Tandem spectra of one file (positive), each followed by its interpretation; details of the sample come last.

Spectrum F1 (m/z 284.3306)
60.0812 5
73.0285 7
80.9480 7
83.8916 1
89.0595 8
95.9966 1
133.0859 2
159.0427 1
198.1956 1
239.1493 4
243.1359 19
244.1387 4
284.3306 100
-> Tentative composition C19H42N+. RT 4.3 min.

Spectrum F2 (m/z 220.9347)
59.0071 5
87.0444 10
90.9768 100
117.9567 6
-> Reads as inorganic or metal-containing ion. RT 2.9 min.

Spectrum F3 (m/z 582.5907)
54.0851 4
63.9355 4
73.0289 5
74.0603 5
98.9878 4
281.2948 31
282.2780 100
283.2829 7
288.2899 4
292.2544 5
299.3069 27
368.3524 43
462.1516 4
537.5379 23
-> C36H76N3O2+; most likely C36H72N2O2 as [M+NH4]+. No structure assigned. RT 6.0 min.
Chance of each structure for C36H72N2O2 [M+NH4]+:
  0.56 N-[2-(hexadecanoylamino)ethyl]octadecanamide, CCCCCCCCCCCCCCCCCC(=O)NCCNC(=O)CCCCCCCCCCCCCCC
  0.44 other
Peaks:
  537.5379 = C34H69N2O2+ (C2H7N lost)
  368.3524 = C23H46NO2+
  299.3069 = C18H39N2O+
  288.2899 = C17H38NO2+
  282.2780 = C18H36NO+
  281.2948 = C18H37N2+
  74.0603 = C3H8NO+
  73.0289 = C3H5O2+

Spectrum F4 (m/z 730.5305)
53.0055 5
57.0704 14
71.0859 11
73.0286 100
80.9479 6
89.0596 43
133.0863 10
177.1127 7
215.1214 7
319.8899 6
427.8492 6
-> Tentative composition C36H76NO13+. The call may need more than this one scan. RT 5.4 min.
Peaks:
  177.1127 = C8H17O4+
  133.0863 = C6H13O3+
  89.0596 = C4H9O2+
  73.0286 = C3H5O2+
  71.0859 = C5H11+
  57.0704 = C4H9+

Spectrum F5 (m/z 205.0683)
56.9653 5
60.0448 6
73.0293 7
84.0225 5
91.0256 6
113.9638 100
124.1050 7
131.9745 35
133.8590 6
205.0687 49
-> The ion is C6H14NaO6+. Another ion of the same compound would help confirm this. Much of the strong signal is not assigned to this ion. RT 3.8 min.

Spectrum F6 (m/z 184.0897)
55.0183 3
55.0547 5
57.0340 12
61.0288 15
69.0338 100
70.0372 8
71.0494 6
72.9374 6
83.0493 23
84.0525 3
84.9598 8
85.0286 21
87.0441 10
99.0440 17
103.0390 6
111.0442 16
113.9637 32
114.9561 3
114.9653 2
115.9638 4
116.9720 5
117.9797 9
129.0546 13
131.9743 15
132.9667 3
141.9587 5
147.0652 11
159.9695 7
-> [M+H]+ of C6H14O6; probably Mannitol, OCC(O)C(O)C(O)C(O)CO or a near isomer. What was isolated is the M+1 isotope of that ion. RT 4.2 min.

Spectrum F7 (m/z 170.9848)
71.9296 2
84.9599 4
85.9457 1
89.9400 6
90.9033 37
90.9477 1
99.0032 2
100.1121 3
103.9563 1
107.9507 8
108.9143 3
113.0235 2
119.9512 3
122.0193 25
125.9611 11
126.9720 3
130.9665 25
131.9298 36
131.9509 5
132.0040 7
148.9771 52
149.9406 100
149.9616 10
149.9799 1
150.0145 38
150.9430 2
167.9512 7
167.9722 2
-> Reads as inorganic or metal-containing ion. RT 0.2 min.

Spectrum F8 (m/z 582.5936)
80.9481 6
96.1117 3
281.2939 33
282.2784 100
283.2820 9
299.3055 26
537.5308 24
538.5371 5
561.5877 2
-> [M+NH4]+ of C36H72N2O2; a weak lead is N-[2-(hexadecanoylamino)ethyl]octadecanamide, CCCCCCCCCCCCCCCCCC(=O)NCCNC(=O)CCCCCCCCCCCCCCC or something close to it. RT 5.2 min.
Chance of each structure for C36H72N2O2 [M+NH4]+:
  0.52 N-[2-(hexadecanoylamino)ethyl]octadecanamide, CCCCCCCCCCCCCCCCCC(=O)NCCNC(=O)CCCCCCCCCCCCCCC
  0.48 other
Peaks:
  299.3055 = C18H39N2O+
  282.2784 = C18H36NO+
  281.2939 = C18H37N2+

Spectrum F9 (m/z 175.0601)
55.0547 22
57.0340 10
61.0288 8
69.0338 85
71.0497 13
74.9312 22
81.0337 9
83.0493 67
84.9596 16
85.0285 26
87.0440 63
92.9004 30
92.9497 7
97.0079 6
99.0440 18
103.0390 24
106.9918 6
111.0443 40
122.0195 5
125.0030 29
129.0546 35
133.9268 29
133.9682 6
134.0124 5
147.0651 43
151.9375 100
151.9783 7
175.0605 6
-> The ion is C7H11O5+. RT 2.5 min.
Chance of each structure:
  0.29 O=COC1COC2C(O)COC12 as [M+H]+
  0.06 O=COC(CO)C1OCC(O)C1O as [M+H-H2O]+
  0.03 [2-(3,4-dihydroxyoxolan-2-yl)-2-hydroxyethyl] formate, O=COCC(O)C1OCC(O)C1O as [M+H-H2O]+
  0.62 other
Peaks:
  175.0605 = C7H11O5+ precursor
  147.0651 = C6H11O4+ (CO lost)
  129.0546 = C6H9O3+ (CH2O2 lost)
  111.0443 = C6H7O2+ (CH2O2 + H2O lost)
  103.0390 = C4H7O3+ (C3H4O2 lost)
  99.0440 = C5H7O2+ (C2H4O3 lost)
  87.0440 = C4H7O2+ (C3H4O3 lost)
  85.0285 = C4H5O2+ (C3H6O3 lost)
  83.0493 = C5H7O+ (C2H4O4 lost)
  81.0337 = C5H5O+ (C2H6O4 lost)
  71.0497 = C4H7O+
  69.0338 = C4H5O+
  61.0288 = C2H5O2+
  57.0340 = C3H5O+
  55.0547 = C4H7+

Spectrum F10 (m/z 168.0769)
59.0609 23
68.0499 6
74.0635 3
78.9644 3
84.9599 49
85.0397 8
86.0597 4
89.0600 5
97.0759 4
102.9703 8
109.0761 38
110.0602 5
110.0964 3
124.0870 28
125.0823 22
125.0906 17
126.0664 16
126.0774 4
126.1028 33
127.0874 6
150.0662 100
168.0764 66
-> Tentative composition C7H10N3O2+. RT 4.8 min.
Peaks:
  168.0764 = C7H10N3O2+ precursor
  150.0662 = C7H8N3O+ (H2O lost)
  126.0664 = C5H8N3O+ (C2H2O lost)
  124.0870 = C6H10N3+ (CO2 lost)
  110.0602 = C6H8NO+ (CH2N2O lost)
  109.0761 = C6H9N2+ (CHNO2 lost)
  97.0759 = C5H9N2+ (C2HNO2 lost)
  86.0597 = C4H8NO+ (C3H2N2O lost)
  85.0397 = C3H5N2O+ (C4H5NO lost)
  68.0499 = C4H6N+
  59.0609 = C2H7N2+

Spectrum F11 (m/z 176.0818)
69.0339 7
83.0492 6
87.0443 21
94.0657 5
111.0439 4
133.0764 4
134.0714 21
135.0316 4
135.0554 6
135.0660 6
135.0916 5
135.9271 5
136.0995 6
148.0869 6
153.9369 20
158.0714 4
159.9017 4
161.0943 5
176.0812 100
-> Tentative composition C9H10N3O+. RT 6.0 min.

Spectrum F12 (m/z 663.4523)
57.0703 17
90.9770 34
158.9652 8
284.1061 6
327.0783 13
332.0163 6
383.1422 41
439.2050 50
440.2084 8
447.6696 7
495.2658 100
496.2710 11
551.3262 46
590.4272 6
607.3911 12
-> Likely Tris(2,4-di-tert-butylphenyl)phosphate, CC(C)(C)c1ccc(OP(=O)(Oc2ccc(C(C)(C)C)cc2C(C)(C)C)Oc2ccc(C(C)(C)C)cc2C(C)(C)C)c(C(C)(C)C)c1 (C42H63O4P, [M+H]+). RT 7.5 min.
Chance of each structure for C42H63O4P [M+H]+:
  0.80 Tris(2,4-di-tert-butylphenyl)phosphate, CC(C)(C)c1ccc(OP(=O)(Oc2ccc(C(C)(C)C)cc2C(C)(C)C)Oc2ccc(C(C)(C)C)cc2C(C)(C)C)c(C(C)(C)C)c1
  0.20 other
Peaks:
  607.3911 = C38H56O4P+ (C4H8 lost)
  551.3262 = C34H48O4P+
  495.2658 = C30H40O4P+
  439.2050 = C26H32O4P+
  383.1422 = C22H24O4P+
  327.0783 = C18H16O4P+
  57.0703 = C4H9+ from *C(C)(C)C

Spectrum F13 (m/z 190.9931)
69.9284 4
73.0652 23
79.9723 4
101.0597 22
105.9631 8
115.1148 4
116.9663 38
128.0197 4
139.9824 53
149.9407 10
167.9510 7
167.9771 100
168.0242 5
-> Reads as inorganic or metal-containing ion. RT 2.4 min.

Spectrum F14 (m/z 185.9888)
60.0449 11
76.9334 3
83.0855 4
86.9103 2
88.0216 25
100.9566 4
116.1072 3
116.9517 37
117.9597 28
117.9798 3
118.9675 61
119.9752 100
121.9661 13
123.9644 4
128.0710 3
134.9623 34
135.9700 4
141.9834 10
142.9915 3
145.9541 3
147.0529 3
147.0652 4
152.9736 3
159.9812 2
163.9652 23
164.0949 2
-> Reads as inorganic or metal-containing ion. RT 5.8 min.

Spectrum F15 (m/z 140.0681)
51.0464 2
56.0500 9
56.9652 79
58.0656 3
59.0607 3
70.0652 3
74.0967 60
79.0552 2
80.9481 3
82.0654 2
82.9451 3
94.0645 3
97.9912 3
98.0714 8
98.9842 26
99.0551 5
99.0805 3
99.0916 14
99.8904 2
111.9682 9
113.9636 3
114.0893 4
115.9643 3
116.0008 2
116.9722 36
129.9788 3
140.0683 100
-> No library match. Formula: undetermined. By mass alone: 99.0551 C4H7N2O+, 98.0714 C4H8N3+, 56.0500 C3H6N+. RT 3.7 min.

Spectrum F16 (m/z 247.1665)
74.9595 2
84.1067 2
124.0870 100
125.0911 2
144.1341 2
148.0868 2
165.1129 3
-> Tentative composition C12H19N6+. RT 3.3 min.
Peaks:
  124.0870 = C6H10N3+

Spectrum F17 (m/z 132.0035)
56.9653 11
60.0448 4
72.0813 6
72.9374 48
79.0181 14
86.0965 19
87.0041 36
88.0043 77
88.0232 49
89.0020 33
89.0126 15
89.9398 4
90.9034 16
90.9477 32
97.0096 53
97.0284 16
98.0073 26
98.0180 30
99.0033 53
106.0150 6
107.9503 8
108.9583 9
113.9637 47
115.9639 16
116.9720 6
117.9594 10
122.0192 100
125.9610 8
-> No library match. Formula: undetermined. RT 2.4 min.

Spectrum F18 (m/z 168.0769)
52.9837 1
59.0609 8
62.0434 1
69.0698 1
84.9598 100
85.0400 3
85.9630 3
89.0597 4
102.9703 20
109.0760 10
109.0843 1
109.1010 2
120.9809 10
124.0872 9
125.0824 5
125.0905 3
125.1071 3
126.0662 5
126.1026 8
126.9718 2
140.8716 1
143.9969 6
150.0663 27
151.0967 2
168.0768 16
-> Tentative composition C7H10N3O2+. Much of the strong signal is not assigned to this ion. RT 4.2 min.

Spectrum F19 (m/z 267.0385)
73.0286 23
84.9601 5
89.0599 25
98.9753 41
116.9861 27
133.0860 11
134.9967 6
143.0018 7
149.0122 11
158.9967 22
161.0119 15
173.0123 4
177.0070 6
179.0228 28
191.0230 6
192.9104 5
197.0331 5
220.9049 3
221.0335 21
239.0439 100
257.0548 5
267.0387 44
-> Reads as metal adduct ion. RT 0.2 min.

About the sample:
Instrument: Q Exactive
Study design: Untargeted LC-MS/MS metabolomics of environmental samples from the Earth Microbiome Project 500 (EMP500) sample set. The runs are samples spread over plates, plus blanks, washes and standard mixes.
Run type: blank
Method: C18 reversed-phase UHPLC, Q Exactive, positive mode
Project: EMP 500 Metabolomics
Keywords: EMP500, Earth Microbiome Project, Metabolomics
